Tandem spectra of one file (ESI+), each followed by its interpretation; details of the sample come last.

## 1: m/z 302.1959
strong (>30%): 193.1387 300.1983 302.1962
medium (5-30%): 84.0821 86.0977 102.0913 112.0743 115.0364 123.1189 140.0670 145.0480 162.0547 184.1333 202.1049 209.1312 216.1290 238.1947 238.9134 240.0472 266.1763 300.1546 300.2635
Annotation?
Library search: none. Formula: undetermined. Small ions: 102.0913 C5H12NO+. Elutes at 2.5 min.

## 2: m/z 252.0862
strong (>30%): 206.0802 [C11H12NO3+]
medium (5-30%): 107.0496 [C7H7O+] 110.0945 120.0811 [C8H10N+] 121.1012 [C9H13+] 129.1021 137.1052 139.0762 [C8H11O2+] 146.0580 180.1269 188.0613 191.0253 195.0405 207.0790 231.0980 234.0772 236.0242 237.0939 242.1315 243.1459 248.1347 252.0867 [precursor]
What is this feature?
Best ion formula, uncertain: C12H14NO5+. Elutes at 2.6 min.

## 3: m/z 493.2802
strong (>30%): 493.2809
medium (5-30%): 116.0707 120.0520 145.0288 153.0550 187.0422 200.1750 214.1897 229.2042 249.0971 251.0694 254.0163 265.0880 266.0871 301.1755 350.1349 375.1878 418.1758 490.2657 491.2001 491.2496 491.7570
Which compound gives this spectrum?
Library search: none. Formula: undetermined. Small ions: 153.0550 C8H9O3+, 116.0707 C5H10NO2+. Elutes at 2.6 min.

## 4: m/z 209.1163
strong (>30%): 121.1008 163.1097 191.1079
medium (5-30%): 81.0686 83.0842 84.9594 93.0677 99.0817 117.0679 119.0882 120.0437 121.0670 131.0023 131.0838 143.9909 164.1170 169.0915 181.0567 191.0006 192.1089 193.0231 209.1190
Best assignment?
The ion is C12H17O3+. A better scan would help confirm this. Elutes at 2.6 min.

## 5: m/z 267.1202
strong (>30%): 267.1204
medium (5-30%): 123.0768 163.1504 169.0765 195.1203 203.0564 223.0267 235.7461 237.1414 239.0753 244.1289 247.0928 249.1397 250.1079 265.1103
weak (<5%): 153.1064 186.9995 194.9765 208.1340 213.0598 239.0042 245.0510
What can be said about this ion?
The ion is C12H20NaO5+. This ion alone may not settle the call. Elutes at 2.6 min.

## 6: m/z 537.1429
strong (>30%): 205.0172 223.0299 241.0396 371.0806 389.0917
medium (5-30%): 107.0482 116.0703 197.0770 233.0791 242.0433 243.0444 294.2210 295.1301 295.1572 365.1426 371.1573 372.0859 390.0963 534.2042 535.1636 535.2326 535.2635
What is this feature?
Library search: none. Formula: undetermined. Small ions: 116.0703 C5H10NO2+. Elutes at 2.7 min.

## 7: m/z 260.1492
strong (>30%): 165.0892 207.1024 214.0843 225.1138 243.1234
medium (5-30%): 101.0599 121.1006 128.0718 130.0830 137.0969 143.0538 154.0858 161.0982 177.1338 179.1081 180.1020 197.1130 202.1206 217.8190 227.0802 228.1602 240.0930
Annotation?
Best ion formula, uncertain: C12H22NO5+. Elutes at 2.7 min.

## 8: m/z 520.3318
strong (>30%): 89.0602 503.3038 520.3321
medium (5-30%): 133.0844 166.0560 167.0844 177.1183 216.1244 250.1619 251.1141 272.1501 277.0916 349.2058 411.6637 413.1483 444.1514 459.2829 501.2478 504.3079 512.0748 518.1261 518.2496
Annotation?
Best ion formula, uncertain: C22H50NO12+. Elutes at 2.8 min.

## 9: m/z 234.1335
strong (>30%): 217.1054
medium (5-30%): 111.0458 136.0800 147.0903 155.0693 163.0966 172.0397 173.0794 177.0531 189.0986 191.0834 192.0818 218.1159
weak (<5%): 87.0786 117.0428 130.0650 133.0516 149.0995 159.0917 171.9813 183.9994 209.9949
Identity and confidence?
The ion is C10H20NO5+. Elutes at 2.8 min.

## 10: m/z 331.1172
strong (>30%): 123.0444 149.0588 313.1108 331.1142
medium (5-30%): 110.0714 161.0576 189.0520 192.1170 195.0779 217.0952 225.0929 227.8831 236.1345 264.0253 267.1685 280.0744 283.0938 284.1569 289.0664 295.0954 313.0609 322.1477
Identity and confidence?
Likely formula C18H18O6 ([M+H]+, ion C18H19O6+). Elutes at 2.9 min.

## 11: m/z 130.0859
strong (>30%): 130.0874 [precursor]
medium (5-30%): 101.0595 [C5H9O2+] 102.0913 [C5H12NO+] 111.0725
Which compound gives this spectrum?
Likely formula C6H11NO2 ([M+H]+, ion C6H12NO2+). Elutes at 2.9 min.

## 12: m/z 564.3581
strong (>30%): 547.3318 [C24H51O13+] 564.3589 [precursor]
medium (5-30%): 89.0590 [C4H9O2+ (*CCOCCO)] 133.0863 [C6H13O3+ (*CCOCCOCCO)] 134.0919 177.1113 [C8H17O4+ (*CCOCCOCCOCCO)] 244.1328 [C15H18NO2+] 283.1700 [C19H23O2+] 313.1134 461.4034 545.2601 547.2806 548.3251 561.2095 561.2892 562.2286 562.3022
weak (<5%): 186.1759 238.1290 [C9H20NO6+] 442.7384 474.1864 543.7644
Annotation?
Likely dodecaethylene glycol, OCCOCCOCCOCCOCCOCCOCCOCCOCCOCCOCCOCCO (C24H50O13, [M+NH4]+). Elutes at 2.9 min.
Structure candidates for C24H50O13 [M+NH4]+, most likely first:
  dodecaethylene glycol, OCCOCCOCCOCCOCCOCCOCCOCCOCCOCCOCCOCCO, p=83%
  none of these, p=17%

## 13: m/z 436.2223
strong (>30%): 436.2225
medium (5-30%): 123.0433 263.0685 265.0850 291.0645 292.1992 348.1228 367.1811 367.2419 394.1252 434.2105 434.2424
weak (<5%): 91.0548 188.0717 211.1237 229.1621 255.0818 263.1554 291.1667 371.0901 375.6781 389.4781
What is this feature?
Best ion formula, uncertain: C25H30N3O4+. A better scan would help confirm this. Elutes at 2.9 min.

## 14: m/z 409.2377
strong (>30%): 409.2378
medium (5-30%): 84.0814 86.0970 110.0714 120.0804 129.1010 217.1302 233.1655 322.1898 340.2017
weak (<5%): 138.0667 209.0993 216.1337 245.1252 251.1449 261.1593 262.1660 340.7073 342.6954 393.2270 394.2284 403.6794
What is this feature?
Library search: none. Formula: undetermined. Small ions: 120.0804 C8H10N+, 110.0714 C5H8N3+, 84.0814 C5H10N+. Often a marker: 120.0804 (phenylalanine immonium), 110.0714 (histidine immonium), 84.0814 (lysine or pipecolate immonium); isomers are possible. Elutes at 2.9 min.

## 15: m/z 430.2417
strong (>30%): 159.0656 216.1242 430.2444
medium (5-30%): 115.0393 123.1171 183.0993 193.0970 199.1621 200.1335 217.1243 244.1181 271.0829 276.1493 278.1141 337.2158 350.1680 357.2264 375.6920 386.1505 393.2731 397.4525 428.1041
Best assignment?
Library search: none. Formula: undetermined. Small ions: 123.1171 C9H15+, 115.0393 C5H7O3+. Elutes at 3.0 min.

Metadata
Organism or sample type: Mus musculus
Mass spectrometer: maXis
Dataset: CalTech murine model autism study
Tags: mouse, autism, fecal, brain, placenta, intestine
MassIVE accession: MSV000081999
